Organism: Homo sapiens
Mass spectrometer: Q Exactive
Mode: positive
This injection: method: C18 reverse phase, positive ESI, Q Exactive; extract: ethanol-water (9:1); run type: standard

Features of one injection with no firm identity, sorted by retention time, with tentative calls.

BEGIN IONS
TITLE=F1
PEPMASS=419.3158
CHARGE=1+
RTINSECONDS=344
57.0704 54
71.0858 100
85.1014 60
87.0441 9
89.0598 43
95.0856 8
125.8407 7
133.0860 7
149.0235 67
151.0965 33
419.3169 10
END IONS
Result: Formula candidates: C26H43O4+ (score 0.84, explains 95%). Top candidate: [M+H]+ of C26H42O4. Assuming C26H43O4+: fragments: 151.0965 C6H15O4+, 149.0235 C8H5O3+, 95.0856 C7H11+, 87.0441 C4H7O2+, 85.1014 C6H13+, 71.0858 C5H11+, 57.0704 C4H9+. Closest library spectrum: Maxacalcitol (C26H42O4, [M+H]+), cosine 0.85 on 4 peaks; too weak to name it.

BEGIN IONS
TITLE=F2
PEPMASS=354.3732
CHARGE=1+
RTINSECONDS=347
57.0703 2 C4H9+
71.0857 2 C5H11+
81.0701 1
83.0232 1
88.0758 1 C4H10NO+
88.1121 1 C5H14N+
95.0854 1 C7H11+
102.0911 1
141.0273 1
284.2943 13 C18H38NO+ loss of C5H10
285.2980 2
354.3732 100 C23H48NO+ precursor
END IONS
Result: C23H48NO+; most likely C23H47NO as [M+H]+. No structure assigned. Likely class: Fatty Acyls.
Chance of each structure for C23H47NO [M+H]+: amylamine-C18:0, CCCCCCCCCCCCCCCCCC(=O)NCCCCC 30%; N-(3-methylbutyl)octadecanamide, CCCCCCCCCCCCCCCCCC(=O)NCCC(C)C 14%; CCCCCNC(=O)CCCCCCCCCCCCCCC(C)C (in silico) 5%; CCCCCCCCCCCCCCCCCC(=O)NCC(C)CC (in silico) 4%; none of these 47%

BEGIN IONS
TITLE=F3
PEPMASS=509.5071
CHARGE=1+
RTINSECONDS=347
50.0300 4
57.0703 9 C4H9+
67.0163 4
70.8775 4
71.0856 6 C5H11+
73.0282 5 C3H5O2+
81.0703 6 C6H9+
85.1009 4
89.0600 4
91.9284 11
95.0855 6 C7H11+
109.1013 7 C8H13+
123.1163 7 C9H15+
133.0858 6
212.8811 5
253.2634 23 C16H33N2+
254.2472 97 C16H32NO+
255.2508 19
271.2730 16 C16H35N2O+
281.2950 26 C18H37N2+
282.2780 100 C18H36NO+
283.2817 6
299.3040 9 C18H39N2O+
308.2498 5
325.1253 5
339.9031 5
400.3250 5
438.8871 5
468.3149 5
509.5044 7 C32H65N2O2+ precursor
END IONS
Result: Likely N-[2-(tetradecanoylamino)ethyl]hexadecanamide, CCCCCCCCCCCCCCCC(=O)NCCNC(=O)CCCCCCCCCCCCC or a close isomer (C32H64N2O2, [M+H]+).
Chance of each structure for C32H64N2O2 [M+H]+: N-[2-(tetradecanoylamino)ethyl]hexadecanamide, CCCCCCCCCCCCCCCC(=O)NCCNC(=O)CCCCCCCCCCCCC 72%; none of these 28%

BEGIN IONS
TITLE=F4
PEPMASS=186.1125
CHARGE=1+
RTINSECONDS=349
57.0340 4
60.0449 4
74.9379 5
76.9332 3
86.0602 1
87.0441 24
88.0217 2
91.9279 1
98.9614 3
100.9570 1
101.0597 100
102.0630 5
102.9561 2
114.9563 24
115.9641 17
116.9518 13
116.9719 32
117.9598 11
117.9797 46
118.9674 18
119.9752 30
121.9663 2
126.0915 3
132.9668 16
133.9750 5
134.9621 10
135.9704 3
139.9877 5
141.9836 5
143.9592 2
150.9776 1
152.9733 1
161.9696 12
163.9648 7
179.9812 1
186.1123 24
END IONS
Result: Best ion formula, uncertain: C9H16NO3+. Much of the strong signal is not assigned to this ion.

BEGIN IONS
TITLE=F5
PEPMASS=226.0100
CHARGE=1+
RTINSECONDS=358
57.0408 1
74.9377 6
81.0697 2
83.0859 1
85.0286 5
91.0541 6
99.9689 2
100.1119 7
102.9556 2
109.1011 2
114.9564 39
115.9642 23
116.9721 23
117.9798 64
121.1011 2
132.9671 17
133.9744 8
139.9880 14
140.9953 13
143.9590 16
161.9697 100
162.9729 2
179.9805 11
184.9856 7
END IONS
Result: Likely inorganic or metal-containing ion.

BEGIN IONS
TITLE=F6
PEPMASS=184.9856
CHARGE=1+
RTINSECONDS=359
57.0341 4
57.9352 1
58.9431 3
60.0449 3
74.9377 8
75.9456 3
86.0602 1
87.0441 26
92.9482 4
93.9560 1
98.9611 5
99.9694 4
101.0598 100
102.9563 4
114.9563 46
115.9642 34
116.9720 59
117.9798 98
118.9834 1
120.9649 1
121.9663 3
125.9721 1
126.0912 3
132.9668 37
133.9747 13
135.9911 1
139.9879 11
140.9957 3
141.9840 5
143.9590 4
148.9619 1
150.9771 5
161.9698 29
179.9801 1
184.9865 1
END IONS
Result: Likely inorganic or metal-containing ion.

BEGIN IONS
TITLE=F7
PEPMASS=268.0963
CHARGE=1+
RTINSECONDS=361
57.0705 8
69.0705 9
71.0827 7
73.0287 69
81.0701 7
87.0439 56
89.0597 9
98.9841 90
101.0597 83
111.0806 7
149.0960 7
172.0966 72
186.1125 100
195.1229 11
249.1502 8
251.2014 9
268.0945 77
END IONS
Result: Small ions: 89.0597 C4H9O2+, 87.0439 C4H7O2+, 81.0701 C6H9+, 73.0287 C3H5O2+, 69.0705 C5H9+, 57.0705 C4H9+.

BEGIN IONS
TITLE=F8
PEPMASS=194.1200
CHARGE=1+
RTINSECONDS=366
58.0656 17 C3H8N+
59.0496 3 C3H7O+
89.0597 50
99.0550 4
107.0702 2
112.0510 2
133.0860 5
135.0441 58 C8H7O2+ loss of C3H9N
135.0910 3
135.1173 4 C10H15+ loss of CHNO2
136.0476 5
136.0868 9
149.8699 2
194.1172 100 C11H16NO2+ precursor
END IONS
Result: C11H16NO2+; most likely C11H15NO2 as [M+H]+. No structure assigned.
Chance of each structure for C11H15NO2 [M+H]+: Butyl 4-aminobenzoate, CCCCOC(=O)c1ccc(N)cc1 20%; pentyl pyridine-4-carboxylate, CCCCCOC(=O)c1ccncc1 4%; none of these 76%

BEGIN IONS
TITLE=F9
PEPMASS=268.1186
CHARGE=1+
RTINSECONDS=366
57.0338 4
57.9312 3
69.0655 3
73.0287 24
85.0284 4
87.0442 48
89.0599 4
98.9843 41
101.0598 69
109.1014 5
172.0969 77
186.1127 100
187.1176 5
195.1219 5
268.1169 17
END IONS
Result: Formula candidates: C13H18NO5+ (score 0.65, explains 76%). Assuming C13H18NO5+: fragments: 186.1127 C9H16NO3+, 172.0969 C8H14NO3+, 109.1014 C8H13+, 101.0598 C5H9O2+, 87.0442 C4H7O2+, 73.0287 C3H5O2+.

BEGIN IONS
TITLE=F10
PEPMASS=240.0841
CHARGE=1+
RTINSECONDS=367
59.0496 5 C3H7O+
63.0813 3
73.0287 6 C3H5O2+
85.0282 5 C4H5O2+
86.0603 4
87.0441 83 C4H7O2+
89.0596 25 C4H9O2+
95.0855 4
103.0755 12 C5H11O2+
113.9064 4
133.0862 8 C6H13O3+
158.0814 30 C7H12NO3+ loss of C2H3NaO2
172.0969 100 C8H14NO3+ loss of CHNaO2
173.1007 5
198.1087 4
240.0835 8 C9H15NNaO5+ precursor
END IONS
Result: C9H15NNaO5+; most likely C9H15NO5 as [M+Na]+. No structure assigned. This ion alone may not settle the call.

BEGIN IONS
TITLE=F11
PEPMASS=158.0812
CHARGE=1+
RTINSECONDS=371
57.0703 5 C4H9+
73.0286 100 C3H5O2+ loss of C4H7NO
74.0319 3
85.0761 1
86.0601 30 C4H8NO+ loss of C3H4O2
87.0441 15 C4H7O2+ loss of C3H5NO
90.9766 59
99.0805 1
100.0756 4
102.0913 20 C5H12NO+ loss of C2O2
103.0868 4
103.0942 1
112.0756 5 C6H10NO+ loss of CH2O2
158.0813 80 C7H12NO3+ precursor
END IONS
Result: Best ion formula, uncertain: C7H12NO3+.

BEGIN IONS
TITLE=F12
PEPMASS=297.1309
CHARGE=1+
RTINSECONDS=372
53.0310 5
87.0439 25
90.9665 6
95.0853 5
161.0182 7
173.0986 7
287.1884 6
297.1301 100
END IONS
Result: Small ions: 95.0853 C7H11+, 87.0439 C4H7O2+.

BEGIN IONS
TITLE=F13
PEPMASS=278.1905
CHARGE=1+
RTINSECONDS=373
54.0427 5
62.0037 4
84.0356 5
84.0808 7 C5H10N+
87.0437 5
90.9770 8
91.0542 31 C7H7+
92.8854 6
105.0699 26 C8H9+
117.0697 25 C9H9+
123.0809 5
149.0235 55
172.0975 12
191.0856 13 C15H11+ loss of C5H13N
218.1097 7 C17H14+•
219.0574 52
232.1180 5
233.1324 42 C18H17+ loss of C2H7N
278.1898 100 C20H24N+ precursor
END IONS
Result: The ion is C20H24N+. Likely class: Dibenzocycloheptenes.

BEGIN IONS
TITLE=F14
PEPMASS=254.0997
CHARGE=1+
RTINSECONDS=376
86.0602 3
87.0441 70 C4H7O2+
88.0474 3
101.0597 3
172.0968 100 C8H14NO3+ loss of C2H3NaO2
173.1006 10
186.1123 3
194.0788 5 C8H13NNaO3+ loss of C2H4O2
254.0997 12 C10H17NNaO5+ precursor
END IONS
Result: Tentatively 2-[acetyl(2-acetyloxyethyl)amino]ethyl acetate, CC(=O)OCCN(CCOC(C)=O)C(C)=O (C10H17NO5, [M+Na]+). Likely class: Carboxylic acids and derivatives.
Chance of each structure for C10H17NO5 [M+Na]+: 2-[acetyl(2-acetyloxyethyl)amino]ethyl acetate, CC(=O)OCCN(CCOC(C)=O)C(C)=O 65%; none of these 35%

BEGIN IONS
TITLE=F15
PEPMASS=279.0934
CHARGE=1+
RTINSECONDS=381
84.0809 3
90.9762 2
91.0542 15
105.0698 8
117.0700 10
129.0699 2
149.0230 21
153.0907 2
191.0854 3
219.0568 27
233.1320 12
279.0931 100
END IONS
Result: Small ions: 91.0542 C7H7+, 84.0809 C5H10N+. Commonly read as 91.0542 (benzyl or tropylium), though other structures fit.

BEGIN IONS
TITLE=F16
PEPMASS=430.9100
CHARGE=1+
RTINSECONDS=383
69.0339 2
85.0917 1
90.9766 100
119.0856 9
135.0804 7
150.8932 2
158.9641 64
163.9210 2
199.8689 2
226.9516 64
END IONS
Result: Likely inorganic or metal-containing ion.
